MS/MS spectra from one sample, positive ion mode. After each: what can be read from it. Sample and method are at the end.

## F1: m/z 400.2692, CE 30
strong (>30%): 59.0603 88.1120 [C5H14N+] 102.1272 [C6H16N+] 123.0417 282.3461
ID: Ion formula probably C21H38NO6+. This scan alone may not settle the call. Estimated probability 0.83. The spectrum may be mixed. RT = 34 s

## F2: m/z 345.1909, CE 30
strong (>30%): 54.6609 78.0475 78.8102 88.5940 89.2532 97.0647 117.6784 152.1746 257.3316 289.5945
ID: Ion formula probably C17H29O7+. Another ion of the same compound would help confirm this. Much of the strong signal is not assigned to this ion. The spectrum may be mixed. RT = 34 s

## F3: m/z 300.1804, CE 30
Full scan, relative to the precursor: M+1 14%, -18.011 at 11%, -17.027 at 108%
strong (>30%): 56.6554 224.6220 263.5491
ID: Ion formula probably C15H26NO5+. This scan alone may not settle the call. Much of the strong signal is not assigned to this ion. RT = 35 s

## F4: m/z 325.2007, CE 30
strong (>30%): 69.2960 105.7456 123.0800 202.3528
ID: Composition C18H29O5+; not identified further. This scan alone may not settle the call. Much of the strong signal is not assigned to this ion. The spectrum may be mixed. RT = 35 s

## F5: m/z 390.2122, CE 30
strong (>30%): 88.1121 [C5H14N+] 99.0438 [C5H7O2+] 113.0597 [C6H9O2+] 299.0908 320.7590
ID: Composition C18H32NO8+; not identified further. This scan alone may not settle the call. Estimated probability 0.90. The spectrum may be mixed. RT = 35 s

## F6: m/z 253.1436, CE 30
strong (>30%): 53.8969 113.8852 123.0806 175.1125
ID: Ion formula probably C14H21O4+. This scan alone may not settle the call. The spectrum may be mixed. RT = 35 s

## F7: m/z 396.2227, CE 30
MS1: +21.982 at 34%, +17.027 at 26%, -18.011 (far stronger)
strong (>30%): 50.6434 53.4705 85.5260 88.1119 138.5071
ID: Ion formula probably C17H34NO9+. Another ion of the same compound would help confirm this. Much of the strong signal is not assigned to this ion. RT = 35 s

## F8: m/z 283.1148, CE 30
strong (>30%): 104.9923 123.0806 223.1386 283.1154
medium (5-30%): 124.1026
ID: Ion formula probably C12H20NaO6+. Another ion of the same compound would help confirm this. Much of the strong signal is not assigned to this ion. The spectrum may be mixed. RT = 35 s

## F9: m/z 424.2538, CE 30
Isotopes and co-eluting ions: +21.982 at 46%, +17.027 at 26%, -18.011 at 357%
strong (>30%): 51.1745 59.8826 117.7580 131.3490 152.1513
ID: Ion formula probably C19H38NO9+. Another ion of the same compound would help confirm this. Much of the strong signal is not assigned to this ion. RT = 35 s

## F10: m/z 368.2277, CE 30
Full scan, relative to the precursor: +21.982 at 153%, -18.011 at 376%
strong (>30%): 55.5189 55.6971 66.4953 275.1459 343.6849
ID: Composition C16H34NO8+; not identified further. Another ion of the same compound would help confirm this. Much of the strong signal is not assigned to this ion. RT = 35 s

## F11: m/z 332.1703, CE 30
strong (>30%): 53.7523 69.6391 73.5640 77.5631 87.1770 88.1122 [C5H14N+] 113.0595 [C6H9O2+] 169.0860 [C9H13O3+]
ID: Ion formula probably C15H26NO7+. Estimated probability 0.66. The spectrum may be mixed. RT = 35 s

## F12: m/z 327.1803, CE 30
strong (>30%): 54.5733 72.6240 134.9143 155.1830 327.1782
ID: Ion formula probably C17H27O6+. This scan alone may not settle the call. Much of the strong signal is not assigned to this ion. The spectrum may be mixed. RT = 36 s

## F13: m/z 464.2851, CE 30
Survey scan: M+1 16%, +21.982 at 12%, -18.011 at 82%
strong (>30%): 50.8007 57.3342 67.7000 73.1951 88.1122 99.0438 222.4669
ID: Ion formula probably C22H42NO9+. Another ion of the same compound would help confirm this. Much of the strong signal is not assigned to this ion. RT = 36 s

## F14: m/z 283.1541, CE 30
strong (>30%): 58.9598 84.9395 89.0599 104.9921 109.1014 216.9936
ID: Ion formula probably C15H23O5+. This scan alone may not settle the call. Much of the strong signal is not assigned to this ion. The spectrum may be mixed. RT = 36 s

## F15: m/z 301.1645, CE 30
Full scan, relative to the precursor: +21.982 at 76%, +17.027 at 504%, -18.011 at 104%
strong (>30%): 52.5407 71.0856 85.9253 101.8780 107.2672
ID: Ion formula probably C15H25O6+. This scan alone may not settle the call. Much of the strong signal is not assigned to this ion. RT = 36 s

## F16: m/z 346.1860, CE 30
strong (>30%): 53.9818 88.1115 [C5H14N+] 97.0647 [C6H9O+] 99.0442 [C5H7O2+] 153.0902 [C9H13O2+]
ID: Ion formula probably C16H28NO7+. Estimated probability 0.71. The spectrum may be mixed. RT = 36 s

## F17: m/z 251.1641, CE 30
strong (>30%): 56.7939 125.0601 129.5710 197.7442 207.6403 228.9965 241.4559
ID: Ion formula probably C15H23O3+. This scan alone may not settle the call. Much of the strong signal is not assigned to this ion. The spectrum may be mixed. RT = 37 s

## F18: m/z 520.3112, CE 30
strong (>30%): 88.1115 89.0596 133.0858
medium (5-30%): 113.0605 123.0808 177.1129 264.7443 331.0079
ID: Ranked ion formulas (unconfirmed): C25H46NO10+ 0.61. If C25H46NO10+: fragment formulas: 133.0858 C6H13O3+, 123.0808 C8H11O+, 113.0605 C6H9O2+, 89.0596 C4H9O2+. The spectrum may be mixed. RT = 37 s

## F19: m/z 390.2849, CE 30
strong (>30%): 88.1123 [C5H14N+] 97.0652 [C6H9O+] 111.0804 [C7H11O+] 149.0241
medium (5-30%): 75.8741 113.8998 169.0873 [C12H11N+•]
ID: Ion formula probably C20H40NO6+. This scan alone may not settle the call. Estimated probability 0.86. The spectrum may be mixed. RT = 37 s

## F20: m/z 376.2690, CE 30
strong (>30%): 50.9623 88.1123 [C5H14N+] 97.0647 [C6H9O+] 99.0441 [C5H7O2+] 113.0598 [C6H9O2+] 115.0754 [C6H11O2+] 167.9769 179.1059 [C11H15O2+] 181.8746
ID: Ion formula probably C19H38NO6+. Estimated probability 0.68. The spectrum may be mixed. RT = 37 s

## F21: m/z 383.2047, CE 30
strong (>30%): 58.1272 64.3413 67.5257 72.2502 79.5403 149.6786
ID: Ion formula probably C18H32NaO7+. Another ion of the same compound would help confirm this. Much of the strong signal is not assigned to this ion. The spectrum may be mixed. RT = 37 s

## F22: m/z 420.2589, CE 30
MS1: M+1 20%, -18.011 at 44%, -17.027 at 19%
strong (>30%): 88.1121 [C5H14N+] 97.0646 [C6H9O+] 99.0440 [C5H7O2+] 113.0597 [C6H9O2+] 182.9231 183.1144
ID: Ion formula probably C20H38NO8+. Estimated probability 0.57. RT = 37 s

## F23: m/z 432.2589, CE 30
strong (>30%): 88.1117 89.0596 [C4H9O2+] 133.0856 [C6H13O3+]
medium (5-30%): 68.9761 87.0438 [C4H7O2+] 99.0440 [C5H7O2+] 109.0653 [C7H9O+] 113.0596 [C6H9O2+] 119.0853 [C9H11+] 128.9305 147.8857 177.1122 [C8H17O4+] 211.1329 [C12H19O3+] 359.0247
ID: Ion formula probably C21H38NO8+. The call may need more than this one scan. Estimated probability 0.60. The spectrum may be mixed. RT = 38 s

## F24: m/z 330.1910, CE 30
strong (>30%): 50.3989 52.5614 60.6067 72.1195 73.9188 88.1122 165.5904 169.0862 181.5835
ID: Ion formula probably C16H28NO6+. Much of the strong signal is not assigned to this ion. The spectrum may be mixed. RT = 38 s

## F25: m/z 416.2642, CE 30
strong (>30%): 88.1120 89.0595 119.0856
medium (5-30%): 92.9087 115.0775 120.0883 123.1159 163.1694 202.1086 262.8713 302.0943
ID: Ranked ion formulas (unconfirmed): C21H38NO7+ 0.41. Low-mass fragments fit 119.0856 C9H11+, 89.0595 C4H9O2+, 88.1120 C5H14N+. Often a marker: 89.0595 (polyethylene glycol unit); isomers are possible. The spectrum may be mixed. RT = 38 s

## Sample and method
Mass spectrometer: Thermo Orbitrap ID-X Tribrid
This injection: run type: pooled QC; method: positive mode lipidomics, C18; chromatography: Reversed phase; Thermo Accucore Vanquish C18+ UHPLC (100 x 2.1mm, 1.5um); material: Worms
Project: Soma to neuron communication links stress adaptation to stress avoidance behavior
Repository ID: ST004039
